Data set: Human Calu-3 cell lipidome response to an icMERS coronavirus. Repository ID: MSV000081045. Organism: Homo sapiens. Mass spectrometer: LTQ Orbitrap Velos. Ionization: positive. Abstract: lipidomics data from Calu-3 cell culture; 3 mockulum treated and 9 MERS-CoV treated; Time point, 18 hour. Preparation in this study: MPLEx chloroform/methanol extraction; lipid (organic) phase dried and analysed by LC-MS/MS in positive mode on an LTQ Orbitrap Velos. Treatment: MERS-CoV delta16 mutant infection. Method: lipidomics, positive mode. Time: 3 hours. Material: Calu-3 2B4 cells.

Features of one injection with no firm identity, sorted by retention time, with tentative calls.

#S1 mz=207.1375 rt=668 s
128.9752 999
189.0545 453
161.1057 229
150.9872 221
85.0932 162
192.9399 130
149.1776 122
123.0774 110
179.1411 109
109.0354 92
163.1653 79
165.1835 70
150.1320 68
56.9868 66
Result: The ion is C13H19O2+. This scan alone may not settle the call. Much of the strong signal is not assigned to this ion.

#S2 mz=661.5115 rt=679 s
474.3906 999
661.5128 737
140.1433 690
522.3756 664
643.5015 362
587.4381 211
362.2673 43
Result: Neutral losses: H2O to 643.5015. Fragments with one fitting formula: 140.1433 C9H18N+. Formula candidates: C37H70N2NaO6+ (81% of fragment height).

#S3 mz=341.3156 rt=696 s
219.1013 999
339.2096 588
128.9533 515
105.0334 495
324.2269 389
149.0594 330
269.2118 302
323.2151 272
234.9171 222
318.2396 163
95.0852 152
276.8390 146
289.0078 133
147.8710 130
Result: Tentative composition C20H41N2O2+. This scan alone may not settle the call.

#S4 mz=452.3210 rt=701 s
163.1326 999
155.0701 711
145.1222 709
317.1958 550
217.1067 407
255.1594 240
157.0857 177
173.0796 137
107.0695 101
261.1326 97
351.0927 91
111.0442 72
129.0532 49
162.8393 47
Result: [M+NH4]+ of C22H42O8, probably Bis[2-(2-butoxyethoxy)ethyl] hexandioate, CCCCOCCOCCOC(=O)CCCCC(=O)OCCOCCOCCCC. Confidence 0.72.
Chance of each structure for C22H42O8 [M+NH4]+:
Bis[2-(2-butoxyethoxy)ethyl] hexandioate, CCCCOCCOCCOC(=O)CCCCC(=O)OCCOCCOCCCC (0.72)
bis[2-[2-(2-methylpropoxy)ethoxy]ethyl] hexanedioate, CC(C)COCCOCCOC(=O)CCCCC(=O)OCCOCCOCC(C)C (0.07)
bis[2-(2-butoxyethoxy)ethyl] 3-methylpentanedioate, CCCCOCCOCCOC(=O)CC(C)CC(=O)OCCOCCOCCCC (0.03)
not listed (0.18)
Peak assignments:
217.1067 C10H17O5+
173.0796 C8H13O4+
163.1326 C8H19O3+
157.0857 C8H13O3+
155.0701 C8H11O3+
145.1222 C8H17O2+
111.0442 C6H7O2+
107.0695 C4H11O3+

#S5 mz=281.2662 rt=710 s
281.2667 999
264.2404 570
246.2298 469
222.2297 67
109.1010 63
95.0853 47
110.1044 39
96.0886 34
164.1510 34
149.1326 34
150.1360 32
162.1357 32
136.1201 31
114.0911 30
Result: The ion is C18H34NO+. The selected precursor is its M+1 isotope peak.

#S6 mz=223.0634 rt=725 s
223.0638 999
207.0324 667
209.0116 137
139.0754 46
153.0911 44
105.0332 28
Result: Reads as siloxane background ion. Confidence 0.95.

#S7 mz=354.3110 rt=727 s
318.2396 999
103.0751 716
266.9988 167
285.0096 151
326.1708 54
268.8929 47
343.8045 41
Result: Reads as siloxane background ion. This scan alone may not settle the call. Confidence 0.93.

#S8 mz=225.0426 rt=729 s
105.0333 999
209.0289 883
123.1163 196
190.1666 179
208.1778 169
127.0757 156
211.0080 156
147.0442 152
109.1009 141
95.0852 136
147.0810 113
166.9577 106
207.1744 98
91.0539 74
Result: Fragments with one fitting formula: 127.0757 C7H11O2+, 91.0539 C7H7+.

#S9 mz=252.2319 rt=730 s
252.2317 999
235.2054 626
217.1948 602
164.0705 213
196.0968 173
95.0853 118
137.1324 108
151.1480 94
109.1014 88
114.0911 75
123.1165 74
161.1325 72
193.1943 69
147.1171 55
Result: A weak lead: FA 16:2 amide, C16H29NO, [M+H]+. Confidence 0.52.
Peak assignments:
252.2317 precursor
235.2054 C16H27O+ (loss of NH3)
217.1948 C16H25+ (loss of H2O + NH3)
193.1943 C14H25+ (loss of C2H5NO)
151.1480 C11H19+
137.1324 C10H17+
123.1165 C9H15+
114.0911 C6H12NO+
109.1014 C8H13+
95.0853 C7H11+

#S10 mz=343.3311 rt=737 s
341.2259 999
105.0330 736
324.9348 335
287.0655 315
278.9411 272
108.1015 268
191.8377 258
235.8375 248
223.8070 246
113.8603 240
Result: Tentative composition C20H43N2O2+.

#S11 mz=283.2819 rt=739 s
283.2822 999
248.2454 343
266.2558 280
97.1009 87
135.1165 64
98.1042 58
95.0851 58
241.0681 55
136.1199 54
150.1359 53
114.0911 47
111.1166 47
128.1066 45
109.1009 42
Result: The ion is C18H36NO+. The selected precursor is its M+1 isotope peak.

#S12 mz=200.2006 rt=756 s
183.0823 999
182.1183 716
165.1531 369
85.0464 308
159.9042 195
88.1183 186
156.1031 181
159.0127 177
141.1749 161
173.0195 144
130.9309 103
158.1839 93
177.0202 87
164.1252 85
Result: Tentative composition C12H26NO+.

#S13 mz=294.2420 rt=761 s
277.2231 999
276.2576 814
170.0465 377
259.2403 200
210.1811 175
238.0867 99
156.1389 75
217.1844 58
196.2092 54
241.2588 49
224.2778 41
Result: Tentative composition C18H32NO2+. Much of the strong signal is not assigned to this ion.

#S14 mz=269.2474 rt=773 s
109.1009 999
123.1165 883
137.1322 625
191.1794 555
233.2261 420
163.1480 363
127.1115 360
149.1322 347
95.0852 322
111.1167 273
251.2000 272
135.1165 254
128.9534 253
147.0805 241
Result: C17H33O2+; most likely C17H32O2 as [M+H]+. No structure assigned. Confidence 0.85.
Peak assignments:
233.2261 C17H29+ (loss of 2 H2O)
191.1794 C14H23+ (loss of C3H10O2)
137.1322 C10H17+
135.1165 C10H15+
127.1115 C8H15O+
123.1165 C9H15+
111.1167 C8H15+
109.1009 C8H13+
95.0852 C7H11+

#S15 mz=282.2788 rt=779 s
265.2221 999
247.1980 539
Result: Tentative composition C18H36NO+. This scan alone may not settle the call. Much of the strong signal is not assigned to this ion.

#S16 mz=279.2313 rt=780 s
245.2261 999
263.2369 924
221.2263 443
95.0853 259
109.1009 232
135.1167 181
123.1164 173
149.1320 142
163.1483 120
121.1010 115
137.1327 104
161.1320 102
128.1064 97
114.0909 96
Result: The ion is C18H31O2+.

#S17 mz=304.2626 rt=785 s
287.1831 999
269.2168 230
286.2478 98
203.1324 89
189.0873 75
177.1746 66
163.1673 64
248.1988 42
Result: Tentative composition C20H34NO+. Much of the strong signal is not assigned to this ion.

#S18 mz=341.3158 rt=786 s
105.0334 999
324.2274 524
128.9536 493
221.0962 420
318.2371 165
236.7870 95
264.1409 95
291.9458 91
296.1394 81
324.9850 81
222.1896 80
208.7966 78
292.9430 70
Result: Tentative composition C20H41N2O2+. This scan alone may not settle the call.

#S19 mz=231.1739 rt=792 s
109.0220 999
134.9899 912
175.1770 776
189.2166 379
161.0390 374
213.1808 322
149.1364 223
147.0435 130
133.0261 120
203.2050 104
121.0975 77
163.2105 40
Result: The ion is C16H23O+. This scan alone may not settle the call. Much of the strong signal is not assigned to this ion.

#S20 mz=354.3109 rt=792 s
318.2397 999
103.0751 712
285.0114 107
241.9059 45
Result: Reads as siloxane background ion. This scan alone may not settle the call. Confidence 0.93.

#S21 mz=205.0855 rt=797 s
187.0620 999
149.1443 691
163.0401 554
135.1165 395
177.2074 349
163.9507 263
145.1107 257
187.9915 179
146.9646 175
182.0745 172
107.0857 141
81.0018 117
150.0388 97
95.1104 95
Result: The ion is C12H13O3+. This scan alone may not settle the call. Much of the strong signal is not assigned to this ion.

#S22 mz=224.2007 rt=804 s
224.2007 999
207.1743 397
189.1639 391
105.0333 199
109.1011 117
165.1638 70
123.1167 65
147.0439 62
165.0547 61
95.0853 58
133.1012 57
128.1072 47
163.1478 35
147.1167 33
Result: A weak lead: FA 14:2 amide, C14H25NO, [M+H]+. Confidence 0.72.
Peak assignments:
224.2007 precursor
207.1743 C14H23O+ (loss of NH3)
189.1639 C14H21+ (loss of H2O + NH3)
165.1638 C12H21+ (loss of C2H5NO)
163.1478 C12H19+ (loss of C2H7NO)
147.1167 C11H15+ (loss of C3H11NO)
128.1072 C7H14NO+ (loss of C7H12)
123.1167 C9H15+
109.1011 C8H13+
95.0853 C7H11+

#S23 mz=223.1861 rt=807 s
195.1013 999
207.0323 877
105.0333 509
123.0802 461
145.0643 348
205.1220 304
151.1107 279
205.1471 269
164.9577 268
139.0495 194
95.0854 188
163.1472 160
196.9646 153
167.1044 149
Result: No annotation.

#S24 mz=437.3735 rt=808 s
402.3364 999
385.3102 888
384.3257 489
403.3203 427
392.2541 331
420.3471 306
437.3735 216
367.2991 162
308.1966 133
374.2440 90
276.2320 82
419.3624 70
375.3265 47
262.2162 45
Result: Neutral losses: NH3 to 420.3471, H2O + NH3 to 402.3364. Formula candidates: C26H49N2O3+ (55% of fragment height). The first would be C26H48N2O3 as [M+H]+. If C26H49N2O3+: fragment formulas: 420.3471 C26H46NO3+, 419.3624 C26H47N2O2+, 402.3364 C26H44NO2+, 384.3257 C26H42NO+, 375.3265 C25H43O2+, 276.2320 C18H30NO+, 262.2162 C17H28NO+.

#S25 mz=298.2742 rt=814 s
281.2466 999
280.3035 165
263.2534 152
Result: Tentative composition C18H36NO2+. Confidence 0.72.
Peak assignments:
281.2466 C18H33O2+ (loss of NH3)

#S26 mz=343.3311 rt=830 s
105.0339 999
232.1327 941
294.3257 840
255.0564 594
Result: Tentative composition C20H43N2O2+.

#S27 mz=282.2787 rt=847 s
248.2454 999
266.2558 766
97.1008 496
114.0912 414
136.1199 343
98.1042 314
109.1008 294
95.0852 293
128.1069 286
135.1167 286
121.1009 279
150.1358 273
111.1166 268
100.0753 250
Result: The ion is C18H36NO+. Much of the strong signal is not assigned to this ion.

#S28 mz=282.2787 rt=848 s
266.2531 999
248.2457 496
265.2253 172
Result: Tentative composition C18H36NO+. Much of the strong signal is not assigned to this ion.

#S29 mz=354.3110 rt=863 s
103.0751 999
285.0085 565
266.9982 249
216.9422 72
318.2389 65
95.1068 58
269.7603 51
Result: Reads as siloxane background ion. Confidence 0.95.
